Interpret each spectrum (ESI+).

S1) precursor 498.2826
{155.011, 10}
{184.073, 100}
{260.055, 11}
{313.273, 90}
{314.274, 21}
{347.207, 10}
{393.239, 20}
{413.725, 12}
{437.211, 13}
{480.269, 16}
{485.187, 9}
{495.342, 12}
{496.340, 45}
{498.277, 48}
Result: A weak lead: LPS 16:0, C22H44NO9P, [M+H]+. Confidence 0.58. Elutes at 7.2 min.
Fragment ions: 480.269 C22H43NO8P+ loss of H2O; 393.239 C19H38O6P+; 313.273 C19H37O3+; 184.073 C5H15NO4P+; 155.011 C3H8O5P+

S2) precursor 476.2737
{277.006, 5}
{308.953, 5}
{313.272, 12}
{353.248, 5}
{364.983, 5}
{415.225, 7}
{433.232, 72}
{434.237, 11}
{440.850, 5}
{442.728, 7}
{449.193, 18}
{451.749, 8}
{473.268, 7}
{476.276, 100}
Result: Probably LPE 16:0, C21H44NO7P, as [M+Na]+. Confidence 0.75. Elutes at 7.2 min.
Fragment ions: 476.276 precursor; 433.232 C19H39NaO7P+ loss of C2H5N; 415.225 C19H37NaO6P+ loss of C2H7NO

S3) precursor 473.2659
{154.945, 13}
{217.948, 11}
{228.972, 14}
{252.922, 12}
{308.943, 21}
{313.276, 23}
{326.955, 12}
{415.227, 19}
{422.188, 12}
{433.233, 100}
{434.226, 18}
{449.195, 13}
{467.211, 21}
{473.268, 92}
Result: A weak lead: LPA 21:4, C24H41O7P, [M+H]+. Elutes at 7.2 min.

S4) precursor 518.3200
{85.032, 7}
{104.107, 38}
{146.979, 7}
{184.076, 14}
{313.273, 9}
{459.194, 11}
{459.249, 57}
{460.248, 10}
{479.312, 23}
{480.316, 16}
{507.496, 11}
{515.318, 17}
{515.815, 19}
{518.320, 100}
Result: A weak lead: LPC 16:0, C24H50NO7P, [M+Na]+. Confidence 0.58. Elutes at 7.3 min.
Fragment ions: 518.320 precursor; 459.249 C21H41NaO7P+ loss of C3H9N; 313.273 C19H37O3+; 184.076 C12H10NO+; 104.107 C5H14NO+

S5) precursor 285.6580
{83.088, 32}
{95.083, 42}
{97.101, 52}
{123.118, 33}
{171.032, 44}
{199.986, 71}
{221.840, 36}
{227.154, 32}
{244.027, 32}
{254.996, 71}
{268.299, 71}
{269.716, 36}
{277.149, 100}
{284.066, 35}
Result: No formula scored well. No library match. Elutes at 7.3 min.

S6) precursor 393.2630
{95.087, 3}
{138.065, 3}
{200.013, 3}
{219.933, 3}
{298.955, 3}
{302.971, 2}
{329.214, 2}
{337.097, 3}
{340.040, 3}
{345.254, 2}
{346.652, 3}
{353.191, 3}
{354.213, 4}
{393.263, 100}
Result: Best ion formula, uncertain: C21H38NaO5+. This ion alone may not settle the call. Elutes at 7.3 min.

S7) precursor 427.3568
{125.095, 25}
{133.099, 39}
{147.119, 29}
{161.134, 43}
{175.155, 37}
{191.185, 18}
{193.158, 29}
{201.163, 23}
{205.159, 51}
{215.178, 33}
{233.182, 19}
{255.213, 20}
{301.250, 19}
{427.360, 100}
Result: Best ion formula, uncertain: C29H47O2+. Elutes at 7.3 min.

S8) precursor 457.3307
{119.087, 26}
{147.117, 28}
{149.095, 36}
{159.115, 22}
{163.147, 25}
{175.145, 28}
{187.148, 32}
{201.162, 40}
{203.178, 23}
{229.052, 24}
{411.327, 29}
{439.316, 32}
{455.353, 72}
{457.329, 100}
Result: Composition C29H45O4+; not identified further. Elutes at 7.3 min.

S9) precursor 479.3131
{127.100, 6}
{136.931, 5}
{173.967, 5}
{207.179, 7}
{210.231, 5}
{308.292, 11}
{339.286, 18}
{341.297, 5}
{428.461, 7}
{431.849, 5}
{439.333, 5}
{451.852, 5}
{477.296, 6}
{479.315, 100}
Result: Composition C29H44NaO4+; not identified further. This ion alone may not settle the call. Elutes at 7.3 min.

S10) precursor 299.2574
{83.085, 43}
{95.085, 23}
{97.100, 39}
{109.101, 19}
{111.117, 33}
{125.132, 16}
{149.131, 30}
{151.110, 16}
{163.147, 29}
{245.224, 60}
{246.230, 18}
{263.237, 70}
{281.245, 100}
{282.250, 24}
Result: Composition C18H35O3+; not identified further. A better scan would help confirm this. Elutes at 7.4 min.

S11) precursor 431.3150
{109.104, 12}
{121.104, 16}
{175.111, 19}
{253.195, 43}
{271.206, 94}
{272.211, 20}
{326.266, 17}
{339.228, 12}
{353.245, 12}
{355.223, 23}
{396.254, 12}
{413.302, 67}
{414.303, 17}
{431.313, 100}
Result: Composition C27H43O4+; not identified further. Elutes at 7.4 min.

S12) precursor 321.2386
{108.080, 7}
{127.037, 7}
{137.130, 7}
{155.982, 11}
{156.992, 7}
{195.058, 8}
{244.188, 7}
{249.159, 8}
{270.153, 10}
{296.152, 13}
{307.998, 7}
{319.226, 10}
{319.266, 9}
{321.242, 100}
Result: Composition C18H34NaO3+; not identified further. This ion alone may not settle the call. Elutes at 7.4 min.

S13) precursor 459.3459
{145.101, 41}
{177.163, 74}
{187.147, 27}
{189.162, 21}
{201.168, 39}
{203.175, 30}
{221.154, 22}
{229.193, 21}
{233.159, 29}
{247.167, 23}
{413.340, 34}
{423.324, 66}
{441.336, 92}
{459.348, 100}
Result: Best ion formula, uncertain: C29H47O4+. Elutes at 7.4 min.

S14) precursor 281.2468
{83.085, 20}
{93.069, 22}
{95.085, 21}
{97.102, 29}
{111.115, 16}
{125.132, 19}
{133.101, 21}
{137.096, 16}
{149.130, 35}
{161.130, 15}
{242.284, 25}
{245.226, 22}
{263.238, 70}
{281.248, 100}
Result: Composition C18H33O2+; not identified further. Elutes at 7.4 min.

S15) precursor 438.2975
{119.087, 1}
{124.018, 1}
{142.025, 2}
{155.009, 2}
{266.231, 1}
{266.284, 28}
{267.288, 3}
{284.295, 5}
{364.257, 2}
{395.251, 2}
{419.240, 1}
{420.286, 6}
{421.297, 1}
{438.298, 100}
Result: Probably LPE O-16:1, C21H44NO6P, as [M+H]+. Confidence 0.75. Elutes at 7.5 min.
Fragment ions: 438.298 precursor; 420.286 C21H43NO5P+ loss of H2O; 284.295 C18H38NO+; 266.284 C18H36N+; 155.009 C3H8O5P+; 119.087 C9H11+

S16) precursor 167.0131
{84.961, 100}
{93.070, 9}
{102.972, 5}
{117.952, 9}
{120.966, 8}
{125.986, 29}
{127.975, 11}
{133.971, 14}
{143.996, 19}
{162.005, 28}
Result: Reads as inorganic or metal-containing ion. Confidence 0.80. Elutes at 7.5 min.

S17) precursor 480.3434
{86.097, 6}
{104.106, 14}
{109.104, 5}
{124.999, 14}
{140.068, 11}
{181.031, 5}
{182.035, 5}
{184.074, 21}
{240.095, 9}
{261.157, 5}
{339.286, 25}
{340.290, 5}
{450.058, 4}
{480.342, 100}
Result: Best ion formula, uncertain: C24H51NO6P+. Elutes at 7.5 min.

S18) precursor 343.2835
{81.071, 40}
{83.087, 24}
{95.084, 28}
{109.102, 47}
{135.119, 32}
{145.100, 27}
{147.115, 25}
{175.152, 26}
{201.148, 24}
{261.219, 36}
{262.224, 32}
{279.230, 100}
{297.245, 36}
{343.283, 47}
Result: Composition C20H39O4+; not identified further. A better scan would help confirm this. Elutes at 7.6 min.

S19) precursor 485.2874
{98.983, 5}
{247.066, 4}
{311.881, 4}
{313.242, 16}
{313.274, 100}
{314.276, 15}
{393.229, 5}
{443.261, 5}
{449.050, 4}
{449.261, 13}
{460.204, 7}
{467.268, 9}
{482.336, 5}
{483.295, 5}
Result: Probably LPG 16:0, C22H45O9P, as [M+H]+. Confidence 0.75. Elutes at 7.6 min.
Fragment ions: 313.274 C19H37O3+; 98.983 H4O4P+

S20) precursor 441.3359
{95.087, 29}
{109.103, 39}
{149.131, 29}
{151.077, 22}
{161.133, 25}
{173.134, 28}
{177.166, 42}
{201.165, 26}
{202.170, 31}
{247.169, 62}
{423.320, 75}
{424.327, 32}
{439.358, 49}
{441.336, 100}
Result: Composition C29H45O3+; not identified further. A better scan would help confirm this. Elutes at 7.6 min.

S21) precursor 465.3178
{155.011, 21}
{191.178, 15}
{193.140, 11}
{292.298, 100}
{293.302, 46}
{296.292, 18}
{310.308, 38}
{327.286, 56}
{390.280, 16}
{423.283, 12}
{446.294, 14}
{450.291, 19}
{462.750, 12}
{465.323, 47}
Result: Best ion formula, uncertain: C23H47NO6P+. What was isolated is the M+1 isotope of that ion. Elutes at 7.6 min.

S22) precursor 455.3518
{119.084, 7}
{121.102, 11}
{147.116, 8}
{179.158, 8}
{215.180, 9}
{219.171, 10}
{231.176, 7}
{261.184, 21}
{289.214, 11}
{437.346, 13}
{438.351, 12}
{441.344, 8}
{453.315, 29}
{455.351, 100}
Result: Composition C30H47O3+; not identified further. A better scan would help confirm this. Elutes at 7.7 min.

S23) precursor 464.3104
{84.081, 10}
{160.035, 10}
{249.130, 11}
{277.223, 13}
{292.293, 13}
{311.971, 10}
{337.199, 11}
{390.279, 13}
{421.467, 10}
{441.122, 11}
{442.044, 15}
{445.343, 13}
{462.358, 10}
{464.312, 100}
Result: Composition C23H47NO6P+; not identified further. A better scan would help confirm this. Elutes at 7.7 min.

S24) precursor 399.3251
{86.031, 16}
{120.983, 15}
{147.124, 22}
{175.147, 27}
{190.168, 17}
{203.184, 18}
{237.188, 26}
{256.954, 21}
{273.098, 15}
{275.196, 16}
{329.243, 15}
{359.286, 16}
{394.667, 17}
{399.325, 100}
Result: Best ion formula, uncertain: C27H43O2+. Much of the strong signal is not assigned to this ion. Elutes at 7.8 min.

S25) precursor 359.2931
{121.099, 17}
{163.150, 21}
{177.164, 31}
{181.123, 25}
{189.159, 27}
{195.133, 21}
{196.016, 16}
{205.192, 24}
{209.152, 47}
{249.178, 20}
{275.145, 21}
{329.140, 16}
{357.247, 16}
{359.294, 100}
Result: Best ion formula, uncertain: C24H39O2+. A better scan would help confirm this. Much of the strong signal is not assigned to this ion. Elutes at 7.8 min.

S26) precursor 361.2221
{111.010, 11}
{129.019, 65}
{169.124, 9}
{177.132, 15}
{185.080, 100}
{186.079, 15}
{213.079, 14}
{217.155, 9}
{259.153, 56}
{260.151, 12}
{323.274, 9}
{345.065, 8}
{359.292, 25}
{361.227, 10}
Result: [M+H]+ of C18H32O7; best candidate, uncertain: Tributyl citrate, CCCCOC(=O)CC(O)(CC(=O)OCCCC)C(=O)OCCCC. Confidence 0.54. Elutes at 7.8 min.
Fragment ions: 259.153 C13H23O5+; 185.080 C9H13O4+; 129.019 C5H5O4+
Candidates for C18H32O7 [M+H]+, with the chance of each: Tributyl citrate, CCCCOC(=O)CC(O)(CC(=O)OCCCC)C(=O)OCCCC: 54%; CCCCOC(=O)CC(O)(CC(=O)OCC(C)C)C(=O)OCCCC: 26%; CCCCOC(=O)CC(O)(CC(=O)OCC(C)C)C(=O)OCC(C)C: 5%; tris(2-methylpropyl) 2-hydroxypropane-1,2,3-tricarboxylate, CC(C)COC(=O)CC(O)(CC(=O)OCC(C)C)C(=O)OCC(C)C: 5%; not listed: 10%

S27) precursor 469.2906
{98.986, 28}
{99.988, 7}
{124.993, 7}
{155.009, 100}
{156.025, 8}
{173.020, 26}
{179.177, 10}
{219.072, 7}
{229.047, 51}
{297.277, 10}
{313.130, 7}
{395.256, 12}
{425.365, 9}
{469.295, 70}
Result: Probably LPG O-16:1, C22H45O8P, as [M+H]+. A better scan would help confirm this. Confidence 0.87. Elutes at 7.9 min.
Fragment ions: 469.295 precursor; 395.256 C19H40O6P+ loss of C3H6O2; 229.047 C6H14O7P+; 173.020 C3H10O6P+; 155.009 C3H8O5P+

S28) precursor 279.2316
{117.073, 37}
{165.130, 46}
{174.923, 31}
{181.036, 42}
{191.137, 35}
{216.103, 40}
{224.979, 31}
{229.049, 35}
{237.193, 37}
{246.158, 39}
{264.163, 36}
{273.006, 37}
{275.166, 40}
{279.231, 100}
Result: Composition C18H31O2+; not identified further. A better scan would help confirm this. Much of the strong signal is not assigned to this ion. Elutes at 7.9 min.

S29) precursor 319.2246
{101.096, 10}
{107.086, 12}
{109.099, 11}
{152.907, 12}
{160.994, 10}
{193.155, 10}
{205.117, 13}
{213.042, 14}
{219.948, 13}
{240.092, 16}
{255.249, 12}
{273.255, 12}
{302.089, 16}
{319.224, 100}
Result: Composition C18H32NaO3+; not identified further. This ion alone may not settle the call. Elutes at 7.9 min.

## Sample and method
Sample origin: Mus musculus
Mass spectrometer: maXis
Material: feces
Title: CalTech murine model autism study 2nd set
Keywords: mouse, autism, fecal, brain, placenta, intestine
